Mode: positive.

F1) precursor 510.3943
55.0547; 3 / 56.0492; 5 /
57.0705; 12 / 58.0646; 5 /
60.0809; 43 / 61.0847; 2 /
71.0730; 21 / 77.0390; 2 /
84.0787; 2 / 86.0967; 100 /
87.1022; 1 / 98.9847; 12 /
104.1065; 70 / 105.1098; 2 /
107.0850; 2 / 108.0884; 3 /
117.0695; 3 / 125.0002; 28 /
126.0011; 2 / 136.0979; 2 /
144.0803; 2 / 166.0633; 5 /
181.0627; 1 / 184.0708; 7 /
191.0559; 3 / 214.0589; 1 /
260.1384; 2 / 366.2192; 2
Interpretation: Likely formula C26H56NO6P ([M+H]+, ion C26H57NO6P+). Likely class: Glycerophospholipids. It comes off at 5.2 min.
Peak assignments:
- 166.0633 C5H13NO3P+
- 125.0002 C2H6O4P+
- 104.1065 C5H14NO+
- 98.9847 H4O4P+
- 86.0967 C5H12N+
- 60.0809 C3H10N+
- 58.0646 C3H8N+
- 57.0705 C4H9+
- 56.0492 C3H6N+

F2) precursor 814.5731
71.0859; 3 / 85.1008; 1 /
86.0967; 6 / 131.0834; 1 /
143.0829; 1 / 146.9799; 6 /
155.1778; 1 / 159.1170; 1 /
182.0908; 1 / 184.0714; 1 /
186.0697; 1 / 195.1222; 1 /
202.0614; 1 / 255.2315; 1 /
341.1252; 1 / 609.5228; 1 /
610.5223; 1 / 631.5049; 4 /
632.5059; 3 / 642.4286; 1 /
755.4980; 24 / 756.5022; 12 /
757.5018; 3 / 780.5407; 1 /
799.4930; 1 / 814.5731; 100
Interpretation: Probably PC O-38:6, C46H82NO7P, as [M+Na]+. It comes off at 5.2 min.
Peak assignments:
- 814.5731 precursor
- 755.4980 C43H73NaO7P+
- 86.0967 C5H12N+
- 85.1008 C6H13+
- 71.0859 C5H11+

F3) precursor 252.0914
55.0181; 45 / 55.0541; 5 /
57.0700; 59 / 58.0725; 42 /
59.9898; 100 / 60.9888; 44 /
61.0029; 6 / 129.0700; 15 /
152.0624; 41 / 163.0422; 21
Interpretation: Small ions: 129.0700 C10H9+, 57.0700 C4H9+, 55.0181 C3H3O+. It comes off at 5.3 min.

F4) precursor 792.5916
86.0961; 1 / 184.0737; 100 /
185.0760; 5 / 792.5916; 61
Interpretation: Probably PC O-38:6, C46H82NO7P, as [M+H]+. It comes off at 5.4 min.
Peak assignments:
- 792.5916 precursor
- 184.0737 C5H15NO4P+

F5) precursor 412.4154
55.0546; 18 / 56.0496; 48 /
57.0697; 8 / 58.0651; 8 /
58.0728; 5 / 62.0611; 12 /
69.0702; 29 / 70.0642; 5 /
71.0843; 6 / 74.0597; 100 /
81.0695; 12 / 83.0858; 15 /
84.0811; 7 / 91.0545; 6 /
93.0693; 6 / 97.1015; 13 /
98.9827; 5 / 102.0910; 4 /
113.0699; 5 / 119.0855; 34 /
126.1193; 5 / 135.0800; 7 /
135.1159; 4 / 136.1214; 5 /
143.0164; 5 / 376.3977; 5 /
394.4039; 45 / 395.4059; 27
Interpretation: Likely formula C26H53NO2 ([M+H]+, ion C26H54NO2+). This scan alone may not settle the call. It comes off at 5.5 min.
Peak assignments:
- 394.4039 C26H52NO+
- 135.1159 C10H15+
- 119.0855 C9H11+
- 102.0910 C5H12NO+
- 97.1015 C7H13+
- 93.0693 C7H9+
- 91.0545 C7H7+
- 84.0811 C5H10N+
- 83.0858 C6H11+
- 81.0695 C6H9+
- 74.0597 C3H8NO+
- 70.0642 C4H8N+
- 69.0702 C5H9+
- 58.0651 C3H8N+
- 57.0697 C4H9+
- 56.0496 C3H6N+
- 55.0546 C4H7+

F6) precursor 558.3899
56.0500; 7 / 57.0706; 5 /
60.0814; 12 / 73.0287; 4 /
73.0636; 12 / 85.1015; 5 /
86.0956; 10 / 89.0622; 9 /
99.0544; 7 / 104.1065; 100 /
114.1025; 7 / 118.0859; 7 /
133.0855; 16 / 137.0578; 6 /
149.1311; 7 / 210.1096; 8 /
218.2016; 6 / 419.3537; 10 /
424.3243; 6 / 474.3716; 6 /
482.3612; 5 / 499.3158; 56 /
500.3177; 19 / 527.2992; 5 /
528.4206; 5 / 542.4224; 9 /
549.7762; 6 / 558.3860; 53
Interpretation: Probably LPC O-20:1, C28H58NO6P, as [M+Na]+. It comes off at 5.6 min.
Peak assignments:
- 558.3860 precursor
- 499.3158 C25H49NaO6P+
- 482.3612 C24H53NO6P+
- 474.3716 C26H53NO4P+
- 210.1096 C9H17NNaO3+
- 137.0578 C6H10NaO2+
- 118.0859 C5H12NO2+
- 104.1065 C5H14NO+
- 86.0956 C5H12N+
- 85.1015 C6H13+
- 73.0287 C3H5O2+
- 60.0814 C3H10N+
- 57.0706 C4H9+
- 56.0500 C3H6N+

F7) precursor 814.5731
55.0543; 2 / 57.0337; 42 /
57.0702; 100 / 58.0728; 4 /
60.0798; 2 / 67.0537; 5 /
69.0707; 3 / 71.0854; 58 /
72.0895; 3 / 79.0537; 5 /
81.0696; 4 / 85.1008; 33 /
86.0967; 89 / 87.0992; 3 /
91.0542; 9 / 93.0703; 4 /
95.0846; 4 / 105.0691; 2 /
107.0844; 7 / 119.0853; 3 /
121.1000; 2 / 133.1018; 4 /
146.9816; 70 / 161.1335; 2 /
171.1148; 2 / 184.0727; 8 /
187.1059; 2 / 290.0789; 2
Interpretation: Tentatively the lipid PC O-38:6 (C46H82NO7P, [M+Na]+). It comes off at 5.7 min.
Peak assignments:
- 146.9816 C2H5NaO4P+
- 107.0844 C8H11+
- 95.0846 C7H11+
- 93.0703 C7H9+
- 91.0542 C7H7+
- 86.0967 C5H12N+
- 85.1008 C6H13+
- 79.0537 C6H7+
- 71.0854 C5H11+
- 67.0537 C5H7+
- 57.0702 C4H9+
- 57.0337 C3H5O+

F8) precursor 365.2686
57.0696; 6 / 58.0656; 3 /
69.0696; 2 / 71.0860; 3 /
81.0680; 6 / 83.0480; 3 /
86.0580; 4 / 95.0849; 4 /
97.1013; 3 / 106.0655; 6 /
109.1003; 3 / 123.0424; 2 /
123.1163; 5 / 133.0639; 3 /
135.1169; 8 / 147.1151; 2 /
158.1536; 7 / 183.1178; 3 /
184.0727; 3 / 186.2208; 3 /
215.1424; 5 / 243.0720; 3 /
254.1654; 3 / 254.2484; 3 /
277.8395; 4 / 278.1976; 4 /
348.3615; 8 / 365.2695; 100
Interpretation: Small ions: 135.1169 C10H15+, 123.1163 C9H15+, 109.1003 C8H13+, 106.0655 C7H8N+, 97.1013 C7H13+, 95.0849 C7H11+, 71.0860 C5H11+, 69.0696 C5H9+, 58.0656 C3H8N+, 57.0696 C4H9+. It comes off at 5.9 min.

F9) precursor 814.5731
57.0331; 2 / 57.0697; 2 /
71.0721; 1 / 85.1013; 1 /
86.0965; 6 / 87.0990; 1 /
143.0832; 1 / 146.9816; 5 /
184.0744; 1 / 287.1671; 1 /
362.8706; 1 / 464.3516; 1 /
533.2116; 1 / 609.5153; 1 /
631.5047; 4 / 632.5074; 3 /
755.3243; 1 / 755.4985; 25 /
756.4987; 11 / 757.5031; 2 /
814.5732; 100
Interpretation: Probably PC O-38:6, C46H82NO7P, as [M+Na]+. It comes off at 5.9 min.
Peak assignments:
- 814.5732 precursor
- 755.4985 C43H73NaO7P+
- 184.0744 C12H10NO+
- 146.9816 C2H5NaO4P+
- 86.0965 C5H12N+
- 57.0697 C4H9+
- 57.0331 C3H5O+

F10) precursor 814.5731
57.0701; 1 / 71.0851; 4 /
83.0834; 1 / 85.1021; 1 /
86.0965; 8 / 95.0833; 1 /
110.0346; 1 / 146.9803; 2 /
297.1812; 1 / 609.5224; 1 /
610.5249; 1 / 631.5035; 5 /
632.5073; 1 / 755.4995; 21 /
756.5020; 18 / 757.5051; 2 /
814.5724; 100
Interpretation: Probably PC O-38:6, C46H82NO7P, as [M+Na]+. It comes off at 6.0 min.
Peak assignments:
- 814.5724 precursor
- 756.5020 C43H74NaO7P+•
- 755.4995 C43H73NaO7P+
- 86.0965 C5H12N+
- 71.0851 C5H11+
- 57.0701 C4H9+

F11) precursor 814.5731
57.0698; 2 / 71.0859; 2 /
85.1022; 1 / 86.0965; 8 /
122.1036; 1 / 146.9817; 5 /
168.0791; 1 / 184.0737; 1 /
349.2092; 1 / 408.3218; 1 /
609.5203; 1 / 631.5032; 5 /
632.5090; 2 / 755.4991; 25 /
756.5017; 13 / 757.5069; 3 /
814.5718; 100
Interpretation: Probably PC O-38:6, C46H82NO7P, as [M+Na]+. It comes off at 6.0 min.
Peak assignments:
- 814.5718 precursor
- 756.5017 C43H74NaO7P+•
- 755.4991 C43H73NaO7P+
- 146.9817 C2H5NaO4P+
- 86.0965 C5H12N+
- 71.0859 C5H11+
- 57.0698 C4H9+

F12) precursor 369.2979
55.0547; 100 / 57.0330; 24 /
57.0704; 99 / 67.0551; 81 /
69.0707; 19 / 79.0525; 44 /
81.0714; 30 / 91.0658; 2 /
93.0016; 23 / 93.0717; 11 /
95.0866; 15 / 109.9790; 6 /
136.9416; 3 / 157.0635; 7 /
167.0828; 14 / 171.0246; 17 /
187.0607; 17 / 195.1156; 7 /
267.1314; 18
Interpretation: Small ions: 57.0704 C4H9+, 57.0330 C3H5O+, 55.0547 C4H7+. It comes off at 6.0 min.

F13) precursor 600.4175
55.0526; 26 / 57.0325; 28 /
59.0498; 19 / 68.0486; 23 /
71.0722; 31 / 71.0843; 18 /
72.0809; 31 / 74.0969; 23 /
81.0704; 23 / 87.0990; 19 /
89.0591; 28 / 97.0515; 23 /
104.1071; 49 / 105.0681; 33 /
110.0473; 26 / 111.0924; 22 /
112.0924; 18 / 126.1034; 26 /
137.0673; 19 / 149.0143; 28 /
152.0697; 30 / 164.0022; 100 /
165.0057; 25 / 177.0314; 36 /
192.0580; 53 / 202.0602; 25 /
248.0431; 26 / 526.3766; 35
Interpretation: Small ions: 104.1071 C5H14NO+, 89.0591 C4H9O2+, 81.0704 C6H9+, 74.0969 C4H12N+, 72.0809 C4H10N+, 68.0486 C4H6N+, 59.0498 C3H7O+, 57.0325 C3H5O+. It comes off at 6.0 min.

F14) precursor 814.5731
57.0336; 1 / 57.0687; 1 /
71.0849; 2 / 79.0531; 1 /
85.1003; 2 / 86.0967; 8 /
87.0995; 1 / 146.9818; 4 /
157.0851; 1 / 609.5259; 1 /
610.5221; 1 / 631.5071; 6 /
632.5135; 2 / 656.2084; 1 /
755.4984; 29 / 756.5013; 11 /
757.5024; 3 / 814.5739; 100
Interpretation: Probably PC O-38:6, C46H82NO7P, as [M+Na]+. It comes off at 6.1 min.
Peak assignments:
- 814.5739 precursor
- 755.4984 C43H73NaO7P+
- 146.9818 C2H5NaO4P+
- 86.0967 C5H12N+
- 85.1003 C6H13+
- 71.0849 C5H11+
- 57.0336 C3H5O+

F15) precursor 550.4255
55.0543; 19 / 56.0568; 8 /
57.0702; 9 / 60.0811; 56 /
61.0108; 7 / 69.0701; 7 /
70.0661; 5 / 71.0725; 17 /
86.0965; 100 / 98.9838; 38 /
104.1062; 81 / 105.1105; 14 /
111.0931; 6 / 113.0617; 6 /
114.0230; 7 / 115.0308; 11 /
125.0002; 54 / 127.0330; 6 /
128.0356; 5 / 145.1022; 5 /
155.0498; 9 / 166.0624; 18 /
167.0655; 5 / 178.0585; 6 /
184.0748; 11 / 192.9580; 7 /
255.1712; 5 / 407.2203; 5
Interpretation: Probably LPC O-21:1, C29H60NO6P, as [M+H]+. This scan alone may not settle the call. It comes off at 6.2 min.
Peak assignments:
- 255.1712 C11H28O4P+
- 166.0624 C5H13NO3P+
- 155.0498 C11H7O+
- 125.0002 C2H6O4P+
- 104.1062 C5H14NO+
- 98.9838 H4O4P+
- 86.0965 C5H12N+
- 69.0701 C5H9+
- 60.0811 C3H10N+
- 57.0702 C4H9+
- 55.0543 C4H7+

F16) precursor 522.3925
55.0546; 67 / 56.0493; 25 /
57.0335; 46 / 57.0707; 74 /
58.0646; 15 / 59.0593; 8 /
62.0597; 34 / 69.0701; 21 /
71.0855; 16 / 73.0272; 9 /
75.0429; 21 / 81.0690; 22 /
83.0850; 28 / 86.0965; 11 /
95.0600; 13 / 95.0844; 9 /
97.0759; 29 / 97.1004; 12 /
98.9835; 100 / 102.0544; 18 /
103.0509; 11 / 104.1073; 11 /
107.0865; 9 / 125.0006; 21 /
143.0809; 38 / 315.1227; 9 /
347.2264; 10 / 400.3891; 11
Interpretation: Tentatively the lipid LPE O-22:1 (C27H56NO6P, [M+H]+). This scan alone may not settle the call. It comes off at 6.2 min.
Peak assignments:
- 125.0006 C2H6O4P+
- 104.1073 C5H14NO+
- 102.0544 C4H8NO2+
- 98.9835 H4O4P+
- 97.1004 C7H13+
- 95.0844 C7H11+
- 86.0965 C5H12N+
- 83.0850 C6H11+
- 81.0690 C6H9+
- 71.0855 C5H11+
- 69.0701 C5H9+
- 62.0597 C2H8NO+
- 58.0646 C3H8N+
- 57.0707 C4H9+
- 57.0335 C3H5O+
- 56.0493 C3H6N+
- 55.0546 C4H7+

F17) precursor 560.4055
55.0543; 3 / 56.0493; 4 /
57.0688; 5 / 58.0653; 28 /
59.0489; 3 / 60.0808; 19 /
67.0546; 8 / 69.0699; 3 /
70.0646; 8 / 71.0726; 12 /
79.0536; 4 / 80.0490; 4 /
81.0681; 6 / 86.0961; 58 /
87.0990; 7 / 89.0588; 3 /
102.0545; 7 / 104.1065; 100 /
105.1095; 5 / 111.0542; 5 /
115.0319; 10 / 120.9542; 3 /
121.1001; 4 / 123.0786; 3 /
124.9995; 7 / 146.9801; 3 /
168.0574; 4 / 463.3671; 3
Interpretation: Likely formula C28H60NO6P ([M+Na]+, ion C28H60NNaO6P+). Likely class: Glycerophospholipids. This ion alone may not settle the call. It comes off at 6.2 min.
Peak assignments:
- 121.1001 C9H13+
- 104.1065 C5H14NO+
- 102.0545 C4H8NO2+
- 86.0961 C5H12N+
- 79.0536 C6H7+
- 70.0646 C4H8N+
- 67.0546 C5H7+
- 60.0808 C3H10N+
- 58.0653 C3H8N+
- 57.0688 C4H9+
- 56.0493 C3H6N+

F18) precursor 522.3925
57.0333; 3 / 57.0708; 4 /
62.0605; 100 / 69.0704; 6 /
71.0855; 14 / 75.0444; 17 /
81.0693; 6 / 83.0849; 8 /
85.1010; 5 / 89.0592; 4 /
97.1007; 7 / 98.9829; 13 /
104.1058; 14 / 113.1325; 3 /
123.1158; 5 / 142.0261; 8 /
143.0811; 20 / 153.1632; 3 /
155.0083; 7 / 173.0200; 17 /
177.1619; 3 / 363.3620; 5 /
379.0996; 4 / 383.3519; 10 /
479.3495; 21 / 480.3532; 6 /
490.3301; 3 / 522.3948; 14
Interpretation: Tentatively the lipid LPE O-22:1 (C27H56NO6P, [M+H]+). It comes off at 6.2 min.
Peak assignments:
- 522.3948 precursor
- 479.3495 C25H52O6P+
- 383.3519 C24H47O3+
- 363.3620 C25H47O+
- 173.0200 C3H10O6P+
- 142.0261 C2H9NO4P+
- 123.1158 C9H15+
- 97.1007 C7H13+
- 85.1010 C6H13+
- 83.0849 C6H11+
- 81.0693 C6H9+
- 75.0444 C3H7O2+
- 71.0855 C5H11+
- 69.0704 C5H9+
- 62.0605 C2H8NO+

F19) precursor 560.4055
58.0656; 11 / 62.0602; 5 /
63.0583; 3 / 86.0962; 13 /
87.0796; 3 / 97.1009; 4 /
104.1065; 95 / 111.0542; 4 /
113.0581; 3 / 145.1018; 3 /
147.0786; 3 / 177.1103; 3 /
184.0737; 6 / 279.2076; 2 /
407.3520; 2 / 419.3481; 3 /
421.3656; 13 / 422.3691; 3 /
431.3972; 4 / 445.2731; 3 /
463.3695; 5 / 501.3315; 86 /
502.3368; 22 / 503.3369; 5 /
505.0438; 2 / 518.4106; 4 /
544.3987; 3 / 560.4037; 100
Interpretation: Probably LPC O-20:0, C28H60NO6P, as [M+Na]+. It comes off at 6.2 min.
Peak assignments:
- 560.4037 precursor
- 501.3315 C25H51NaO6P+
- 104.1065 C5H14NO+
- 86.0962 C5H12N+
- 62.0602 C2H8NO+
- 58.0656 C3H8N+

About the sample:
Organism: Tunicata
Instrument: 6545 Q-TOF LC/MS
Preparation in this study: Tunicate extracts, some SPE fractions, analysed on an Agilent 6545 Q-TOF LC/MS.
Material: tunicate
Method: Agilent 6545 Q-TOF LC/MS
Dataset: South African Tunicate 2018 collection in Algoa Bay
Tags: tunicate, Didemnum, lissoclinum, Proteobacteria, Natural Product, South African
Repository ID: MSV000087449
